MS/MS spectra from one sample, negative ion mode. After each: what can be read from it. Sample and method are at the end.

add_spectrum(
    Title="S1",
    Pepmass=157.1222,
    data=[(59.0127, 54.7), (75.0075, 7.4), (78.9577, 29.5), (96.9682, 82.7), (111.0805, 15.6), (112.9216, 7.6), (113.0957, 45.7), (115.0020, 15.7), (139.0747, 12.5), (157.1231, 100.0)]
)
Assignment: Likely formula C9H18O2 ([M-H]-, ion C9H17O2-).

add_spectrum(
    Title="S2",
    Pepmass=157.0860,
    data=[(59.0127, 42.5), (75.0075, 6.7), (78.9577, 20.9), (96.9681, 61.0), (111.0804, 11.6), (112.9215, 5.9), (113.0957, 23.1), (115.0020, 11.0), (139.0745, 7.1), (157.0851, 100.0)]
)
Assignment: Composition C8H13O3-; not identified further.

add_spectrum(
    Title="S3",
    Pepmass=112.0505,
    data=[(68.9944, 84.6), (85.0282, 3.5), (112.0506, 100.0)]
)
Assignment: Ion formula probably C4H6N3O-.

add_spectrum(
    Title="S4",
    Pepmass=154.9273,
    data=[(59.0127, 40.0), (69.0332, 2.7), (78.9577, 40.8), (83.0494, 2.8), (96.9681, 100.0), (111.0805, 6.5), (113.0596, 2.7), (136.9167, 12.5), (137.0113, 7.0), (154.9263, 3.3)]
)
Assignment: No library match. No confident formula. Precursor loses H2O to 136.9167.

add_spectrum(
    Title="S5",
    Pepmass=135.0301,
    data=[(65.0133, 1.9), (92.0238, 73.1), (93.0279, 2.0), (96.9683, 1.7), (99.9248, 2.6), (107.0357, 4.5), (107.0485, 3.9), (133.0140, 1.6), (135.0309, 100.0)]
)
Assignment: Likely formula C5H4N4O ([M-H]-, ion C5H3N4O-). Class: Imidazopyrimidines. This scan alone may not settle the call. (p = 0.93).
Structure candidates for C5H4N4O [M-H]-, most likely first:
Hypoxanthine, Oc1ncnc2nc[nH]c12, p=0.23
Allopurinol, Oc1ncnc2n[nH]cc12, p=0.14
2-Hydroxypurine, O=c1ncc2[nH]cnc2[nH]1, p=0.04
something else, p=0.59
Assigned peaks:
92.0238: C4H2N3- (loss of HNCO)
107.0357: C4H3N4- (loss of CO)
135.0309: C5H3N4O- (precursor)

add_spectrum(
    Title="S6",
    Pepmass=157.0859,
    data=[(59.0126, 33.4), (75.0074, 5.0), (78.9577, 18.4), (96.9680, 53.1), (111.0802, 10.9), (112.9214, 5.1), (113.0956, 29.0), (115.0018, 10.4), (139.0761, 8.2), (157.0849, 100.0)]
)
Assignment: Composition C8H13O3-; not identified further.

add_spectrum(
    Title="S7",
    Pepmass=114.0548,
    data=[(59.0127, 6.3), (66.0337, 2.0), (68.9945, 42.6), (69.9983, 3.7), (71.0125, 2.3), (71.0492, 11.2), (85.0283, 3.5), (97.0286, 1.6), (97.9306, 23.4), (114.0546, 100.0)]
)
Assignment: Likely formula C5H9NO2 ([M-H]-, ion C5H8NO2-).

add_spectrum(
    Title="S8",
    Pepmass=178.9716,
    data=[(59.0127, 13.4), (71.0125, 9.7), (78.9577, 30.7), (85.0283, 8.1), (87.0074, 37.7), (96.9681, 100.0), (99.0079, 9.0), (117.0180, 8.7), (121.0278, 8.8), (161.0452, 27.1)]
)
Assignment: Likely salt cluster ion: C2H5O6PNa-. (p = 0.95).

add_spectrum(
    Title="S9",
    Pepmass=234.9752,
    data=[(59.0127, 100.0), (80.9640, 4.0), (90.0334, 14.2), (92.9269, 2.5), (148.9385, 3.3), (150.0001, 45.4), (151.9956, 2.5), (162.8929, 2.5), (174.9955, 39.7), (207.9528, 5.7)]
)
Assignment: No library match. No confident formula. Low-mass fragments fit 59.0127 C2H3O2-.

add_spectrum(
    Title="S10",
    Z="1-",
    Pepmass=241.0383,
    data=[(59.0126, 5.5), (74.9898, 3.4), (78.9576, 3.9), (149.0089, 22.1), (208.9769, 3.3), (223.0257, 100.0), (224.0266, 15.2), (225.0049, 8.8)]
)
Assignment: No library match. Formula candidates: C8H9N4O3S- 0.82. The first would be C8H10N4O3S as [M-H]-. Assuming C8H9N4O3S-: fragment formulas: 225.0049 C7H5N4O3S-, 223.0257 C8H7N4O2S-, 59.0126 C2H3O2-. Precursor loses H2O to 223.0257.

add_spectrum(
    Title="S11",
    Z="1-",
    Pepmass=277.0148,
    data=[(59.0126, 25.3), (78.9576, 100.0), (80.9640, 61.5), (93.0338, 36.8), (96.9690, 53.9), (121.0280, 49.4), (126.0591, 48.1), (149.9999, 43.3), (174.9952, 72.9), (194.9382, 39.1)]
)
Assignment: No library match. No confident formula. Low-mass fragments fit 59.0126 C2H3O2-.

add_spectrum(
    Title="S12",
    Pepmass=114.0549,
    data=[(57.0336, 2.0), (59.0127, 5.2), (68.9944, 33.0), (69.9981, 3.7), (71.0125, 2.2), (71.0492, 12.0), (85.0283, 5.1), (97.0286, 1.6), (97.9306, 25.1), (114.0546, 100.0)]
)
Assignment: Likely formula C5H9NO2 ([M-H]-, ion C5H8NO2-).

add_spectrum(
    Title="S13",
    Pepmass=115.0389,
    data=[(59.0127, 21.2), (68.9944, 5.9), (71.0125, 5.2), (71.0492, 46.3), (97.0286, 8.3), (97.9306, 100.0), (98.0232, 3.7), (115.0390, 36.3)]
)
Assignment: Likely formula C5H8O3 ([M-H]-, ion C5H7O3-).

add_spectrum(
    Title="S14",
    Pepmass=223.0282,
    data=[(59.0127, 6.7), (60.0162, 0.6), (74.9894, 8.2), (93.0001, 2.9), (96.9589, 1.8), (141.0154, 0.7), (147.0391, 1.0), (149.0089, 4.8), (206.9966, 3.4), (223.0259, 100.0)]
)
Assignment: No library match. Formula candidates: C8H7N4O2S- 0.87. The first would be C8H8N4O2S as [M-H]-. Assuming C8H7N4O2S-: main product ions: 74.9894 C2H3OS-, 59.0127 C2H3O2-.

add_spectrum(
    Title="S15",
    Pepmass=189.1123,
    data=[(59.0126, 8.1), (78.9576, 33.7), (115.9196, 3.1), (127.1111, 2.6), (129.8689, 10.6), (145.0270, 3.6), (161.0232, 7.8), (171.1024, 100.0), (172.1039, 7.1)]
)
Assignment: Ion formula probably C9H17O4-. Another ion of the same compound would help confirm this.

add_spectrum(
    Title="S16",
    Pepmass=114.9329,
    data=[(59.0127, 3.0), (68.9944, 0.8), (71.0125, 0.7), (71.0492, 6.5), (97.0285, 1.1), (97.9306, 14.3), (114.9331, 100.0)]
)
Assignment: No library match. No confident formula.

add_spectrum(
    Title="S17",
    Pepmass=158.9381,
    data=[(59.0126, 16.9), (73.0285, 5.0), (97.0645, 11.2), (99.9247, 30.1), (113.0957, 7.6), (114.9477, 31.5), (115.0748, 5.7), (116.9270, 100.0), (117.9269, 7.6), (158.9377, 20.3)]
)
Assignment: Likely iron adduct ion: FeC3H3O4-. (p = 0.95).

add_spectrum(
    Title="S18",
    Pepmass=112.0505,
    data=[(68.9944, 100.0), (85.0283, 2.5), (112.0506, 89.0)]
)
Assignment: Ion formula probably C4H6N3O-. Some main peaks are unassigned, so the spectrum may be mixed.

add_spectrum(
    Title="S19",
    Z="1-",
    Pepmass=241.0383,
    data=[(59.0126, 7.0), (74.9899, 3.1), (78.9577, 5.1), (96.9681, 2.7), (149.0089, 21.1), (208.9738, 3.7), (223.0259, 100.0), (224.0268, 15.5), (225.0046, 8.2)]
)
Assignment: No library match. Formula candidates: C8H9N4O3S- 0.60. The first would be C8H10N4O3S as [M-H]-. Assuming C8H9N4O3S-: peaks explained: 223.0259 C8H7N4O2S-, 59.0126 C2H3O2-. Precursor loses H2O to 223.0259.

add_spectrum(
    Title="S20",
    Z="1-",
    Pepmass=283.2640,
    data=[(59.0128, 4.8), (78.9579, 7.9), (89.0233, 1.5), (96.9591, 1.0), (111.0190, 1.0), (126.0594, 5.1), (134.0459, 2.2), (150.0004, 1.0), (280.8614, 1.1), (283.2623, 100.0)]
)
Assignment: Likely formula C18H36O2 ([M-H]-, ion C18H35O2-).

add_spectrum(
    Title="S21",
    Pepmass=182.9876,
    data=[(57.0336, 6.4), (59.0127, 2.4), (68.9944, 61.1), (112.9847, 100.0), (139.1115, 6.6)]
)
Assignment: Composition C3HF6O2-; not identified further. This scan alone may not settle the call. (p = 0.94).
Assigned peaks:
68.9944: CF3- (loss of C2HF3O2)
112.9847: C2F3O2- (loss of CHF3)

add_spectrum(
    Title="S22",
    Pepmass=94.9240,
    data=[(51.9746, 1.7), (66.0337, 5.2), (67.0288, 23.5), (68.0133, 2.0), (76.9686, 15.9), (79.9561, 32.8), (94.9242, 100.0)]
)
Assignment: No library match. No confident formula.

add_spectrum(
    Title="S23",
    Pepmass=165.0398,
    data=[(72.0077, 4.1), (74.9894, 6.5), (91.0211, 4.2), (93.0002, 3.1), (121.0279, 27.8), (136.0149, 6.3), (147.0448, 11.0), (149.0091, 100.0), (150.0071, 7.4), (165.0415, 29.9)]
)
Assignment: Composition C5H9O6-; not identified further. Another ion of the same compound would help confirm this.

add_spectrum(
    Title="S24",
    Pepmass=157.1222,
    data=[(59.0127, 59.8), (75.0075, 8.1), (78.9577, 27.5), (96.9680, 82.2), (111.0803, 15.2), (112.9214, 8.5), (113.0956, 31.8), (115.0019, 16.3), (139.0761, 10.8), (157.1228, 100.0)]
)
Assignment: Likely formula C9H18O2 ([M-H]-, ion C9H17O2-).

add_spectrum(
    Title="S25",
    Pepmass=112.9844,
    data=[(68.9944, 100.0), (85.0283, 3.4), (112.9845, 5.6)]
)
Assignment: Likely Trifluoroacetic acid, O=C(O)C(F)(F)F (C2HF3O2, [M-H]-). Class: Carboxylic acids and derivatives. (p = 0.82).
Structure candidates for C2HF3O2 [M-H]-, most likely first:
Trifluoroacetic acid, O=C(O)C(F)(F)F, p=0.82
something else, p=0.18
Assigned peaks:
68.9944: CF3- (loss of CO2)
112.9845: C2F3O2- (precursor)

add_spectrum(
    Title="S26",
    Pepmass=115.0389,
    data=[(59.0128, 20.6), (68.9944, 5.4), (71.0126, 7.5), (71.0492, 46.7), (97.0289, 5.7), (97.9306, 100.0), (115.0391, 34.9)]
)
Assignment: Likely formula C5H8O3 ([M-H]-, ion C5H7O3-).

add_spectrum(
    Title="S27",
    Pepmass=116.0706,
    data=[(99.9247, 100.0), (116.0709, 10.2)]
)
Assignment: Composition C5H10NO2-; not identified further. Some main peaks are unassigned, so the spectrum may be mixed.

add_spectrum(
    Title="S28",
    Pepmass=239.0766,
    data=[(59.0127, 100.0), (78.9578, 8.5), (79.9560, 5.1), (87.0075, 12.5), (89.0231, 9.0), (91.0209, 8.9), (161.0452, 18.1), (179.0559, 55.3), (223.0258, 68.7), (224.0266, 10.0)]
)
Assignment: Composition C8H15O8-; not identified further.

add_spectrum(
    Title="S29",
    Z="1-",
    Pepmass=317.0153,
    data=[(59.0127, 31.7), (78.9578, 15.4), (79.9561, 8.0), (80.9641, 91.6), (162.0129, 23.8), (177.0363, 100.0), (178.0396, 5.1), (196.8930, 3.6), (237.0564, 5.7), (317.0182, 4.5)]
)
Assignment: Likely formula C12H14O6S2 ([M-H]-, ion C12H13O6S2-). (p = 0.84).
Assigned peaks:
59.0127: C2H3O2-
80.9641: HO3S-
162.0129: C9H6OS-•
177.0363: C10H9OS- (loss of C2H4O5S)
237.0564: C12H13O3S- (loss of SO3)

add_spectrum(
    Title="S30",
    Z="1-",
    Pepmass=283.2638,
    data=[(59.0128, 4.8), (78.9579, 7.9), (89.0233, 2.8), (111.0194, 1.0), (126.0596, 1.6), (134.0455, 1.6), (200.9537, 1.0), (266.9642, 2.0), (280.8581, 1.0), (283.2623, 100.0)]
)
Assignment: Likely formula C18H36O2 ([M-H]-, ion C18H35O2-).

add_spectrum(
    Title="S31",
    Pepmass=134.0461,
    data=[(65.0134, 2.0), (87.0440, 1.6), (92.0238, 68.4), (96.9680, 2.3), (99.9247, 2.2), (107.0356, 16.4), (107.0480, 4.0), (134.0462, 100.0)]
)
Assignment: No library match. No confident formula. Precursor loses HCN to 107.0356.

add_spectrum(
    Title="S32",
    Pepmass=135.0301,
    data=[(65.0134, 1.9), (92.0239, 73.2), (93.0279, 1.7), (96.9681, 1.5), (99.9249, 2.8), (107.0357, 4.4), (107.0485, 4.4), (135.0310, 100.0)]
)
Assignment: Likely formula C5H4N4O ([M-H]-, ion C5H3N4O-). Class: Imidazopyrimidines. This scan alone may not settle the call. (p = 0.93).
Structure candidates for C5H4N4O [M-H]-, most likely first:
Hypoxanthine, Oc1ncnc2nc[nH]c12, p=0.23
Allopurinol, Oc1ncnc2n[nH]cc12, p=0.14
2-Hydroxypurine, O=c1ncc2[nH]cnc2[nH]1, p=0.04
something else, p=0.59
Assigned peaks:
92.0239: C4H2N3- (loss of HNCO)
107.0357: C4H3N4- (loss of CO)
135.0310: C5H3N4O- (precursor)

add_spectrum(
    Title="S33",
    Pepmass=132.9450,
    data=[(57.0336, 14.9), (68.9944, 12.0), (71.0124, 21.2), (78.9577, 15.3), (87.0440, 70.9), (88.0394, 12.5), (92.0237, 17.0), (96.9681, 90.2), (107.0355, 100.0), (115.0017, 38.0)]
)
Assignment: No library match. No confident formula. Precursor loses HCl to 96.9681.

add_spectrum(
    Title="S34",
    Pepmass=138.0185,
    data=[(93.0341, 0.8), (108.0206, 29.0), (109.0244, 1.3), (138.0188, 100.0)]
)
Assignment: Composition C6H4NO3-; not identified further. This scan alone may not settle the call.

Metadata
Species named by the depositors: Rattus norvegicus
MS platform: Thermo Q Exactive HF-X Orbitrap
Method: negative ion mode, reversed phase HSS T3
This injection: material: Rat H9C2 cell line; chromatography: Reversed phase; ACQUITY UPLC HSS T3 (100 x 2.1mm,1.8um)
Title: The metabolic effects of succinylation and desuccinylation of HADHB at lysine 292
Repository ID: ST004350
